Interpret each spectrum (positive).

dict(title="S1", parentMz=472.2477, mz_values=np.array([126.092, 166.087, 178.086, 180.102, 181.105, 269.129, 284.129, 287.141, 288.143, 302.139, 310.145, 311.143, 328.157, 329.152, 330.134, 335.160, 345.145, 347.162, 348.165, 412.225, 413.229, 472.248]), intensity_values=np.array([9, 8, 7, 36, 7, 20, 7, 80, 26, 14, 26, 10, 37, 30, 28, 12, 8, 100, 19, 42, 10, 69]), label=["C7H12NO+", "C9H12NO2+", "C10H12NO2+", "C10H14NO2+", "", "C16H17N2O2+", "C17H18NO3+", "C16H19N2O3+", "", "C17H20NO4+", "C19H20NO3+", "C23H19O+", "", "", "C18H20NO5+", "C17H23N2O5+", "C18H21N2O5+", "C18H23N2O5+", "", "C23H30N3O4+ (C2H4O2 lost)", "", "C25H34N3O6+ precursor"])
Assignment: Likely formula C25H33N3O6 ([M+H]+, ion C25H34N3O6+). Retention time: 346 s.

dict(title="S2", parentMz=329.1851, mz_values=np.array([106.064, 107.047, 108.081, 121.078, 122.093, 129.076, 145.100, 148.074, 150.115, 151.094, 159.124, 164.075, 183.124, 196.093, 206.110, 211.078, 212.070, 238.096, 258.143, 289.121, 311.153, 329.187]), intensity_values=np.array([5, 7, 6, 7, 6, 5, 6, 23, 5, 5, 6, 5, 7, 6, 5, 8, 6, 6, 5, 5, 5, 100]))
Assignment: Low-mass fragments fit 159.124 C6H15N4O+, 108.081 C7H10N+. No formula scored well. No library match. Retention time: 343 s.

dict(title="S3", parentMz=182.1188, mz_values=np.array([97.969, 105.070, 106.069, 107.074, 108.083, 109.086, 120.079, 121.095, 122.097, 123.100, 124.898, 136.011, 136.067, 136.109, 141.967, 146.020, 148.033, 153.067, 167.087, 170.083, 172.027, 178.047]), intensity_values=np.array([8, 8, 14, 22, 32, 15, 9, 8, 100, 22, 10, 10, 8, 8, 9, 9, 9, 8, 8, 9, 9, 9]), label=["", "C8H9+ (C2H7NO2 lost)", "", "C7H9N+•", "", "", "", "", "C8H12N+ (C2H4O2 lost)", "", "", "", "", "", "", "", "", "", "", "", "", ""])
Assignment: Likely formula C10H15NO2 ([M+H]+, ion C10H16NO2+). Retention time: 344 s.

dict(title="S4", parentMz=403.2247, mz_values=np.array([108.081, 126.092, 148.080, 148.118, 150.093, 166.087, 167.093, 168.103, 169.107, 180.103, 190.129, 218.120, 220.101, 258.113, 259.123, 260.126, 275.171, 276.126, 278.140, 297.171, 314.173, 343.200]), intensity_values=np.array([20, 27, 17, 21, 22, 100, 59, 91, 17, 26, 18, 65, 16, 33, 74, 19, 19, 35, 59, 16, 17, 18]), label=["C7H10N+", "C7H12NO+", "", "", "", "C9H12NO2+", "", "C9H14NO2+", "", "C10H14NO2+", "", "", "C15H12N2+•", "C15H16NO3+", "C15H17NO3+•", "", "", "", "C15H20NO4+", "C16H25O5+", "", "C20H27N2O3+ (C2H4O2 lost)"])
Assignment: Likely formula C22H30N2O5 ([M+H]+, ion C22H31N2O5+). Retention time: 335 s.

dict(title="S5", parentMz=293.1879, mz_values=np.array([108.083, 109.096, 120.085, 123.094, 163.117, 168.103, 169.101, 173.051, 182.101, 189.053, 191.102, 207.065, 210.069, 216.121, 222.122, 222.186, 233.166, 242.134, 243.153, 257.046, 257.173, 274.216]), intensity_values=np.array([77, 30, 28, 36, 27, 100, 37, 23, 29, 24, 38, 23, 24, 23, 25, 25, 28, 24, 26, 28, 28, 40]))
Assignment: Best ion formula, uncertain: C16H25N2O3+. May be an in-source fragment. Retention time: 338 s.

dict(title="S6", parentMz=607.3197, mz_values=np.array([134.100, 180.103, 181.056, 181.105, 257.167, 258.173, 297.075, 297.125, 301.161, 303.174, 304.103, 315.133, 347.173, 384.203, 422.242, 423.261, 466.235, 468.256, 480.216, 482.233, 483.231, 607.319]), intensity_values=np.array([18, 41, 8, 13, 100, 16, 9, 9, 9, 14, 9, 9, 12, 9, 12, 9, 8, 9, 10, 8, 10, 14]), label=["", "C10H14NO2+", "", "", "C16H21N2O+", "", "", "C17H17N2O3+", "C22H21O+", "C22H23O+", "", "C17H19N2O4+", "C17H23N4O4+", "C19H30NO7+", "C22H34N2O6+•", "C21H35N4O5+", "C26H32N3O5+", "C31H34NO3+", "", "", "C30H31N2O4+", "C33H43N4O7+ precursor"])
Assignment: Best ion formula, uncertain: C33H43N4O7+. This scan alone may not settle the call. Retention time: 328 s.

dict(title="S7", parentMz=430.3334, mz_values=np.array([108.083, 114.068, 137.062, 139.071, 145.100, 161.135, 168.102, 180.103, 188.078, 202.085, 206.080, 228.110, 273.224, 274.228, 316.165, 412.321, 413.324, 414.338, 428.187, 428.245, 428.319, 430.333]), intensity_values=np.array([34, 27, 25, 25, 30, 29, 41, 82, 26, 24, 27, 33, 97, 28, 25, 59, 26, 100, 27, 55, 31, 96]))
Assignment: Ion formula C27H44NO3+; adduct and structure open. May be an in-source fragment. Retention time: 341 s.

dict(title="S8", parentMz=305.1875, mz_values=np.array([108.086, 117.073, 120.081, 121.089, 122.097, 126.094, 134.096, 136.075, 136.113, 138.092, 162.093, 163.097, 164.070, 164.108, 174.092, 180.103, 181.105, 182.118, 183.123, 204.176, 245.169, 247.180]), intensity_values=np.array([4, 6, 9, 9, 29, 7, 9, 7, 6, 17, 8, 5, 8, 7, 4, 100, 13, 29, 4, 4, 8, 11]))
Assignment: Candidate ion formulas, none certain: C17H25N2O3+ (score 0.53, explains 65%). Top candidate: [M+H]+ of C17H24N2O3. If C17H25N2O3+: assigned ions: 247.180 C15H23N2O+, 204.176 C14H22N+, 182.118 C10H16NO2+, 180.103 C10H14NO2+, 174.092 C11H12NO+, 164.108 C10H14NO+, 138.092 C8H12NO+, 136.113 C9H14N+, 134.096 C9H12N+, 122.097 C8H12N+, 120.081 C8H10N+. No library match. Retention time: 340 s.

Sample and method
The study covers: Homo sapiens, Rattus norvegicus
Acquired on: maXis
Preparation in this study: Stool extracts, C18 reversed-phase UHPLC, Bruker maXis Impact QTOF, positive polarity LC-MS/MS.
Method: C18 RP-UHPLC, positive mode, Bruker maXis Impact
Material: stool
Title: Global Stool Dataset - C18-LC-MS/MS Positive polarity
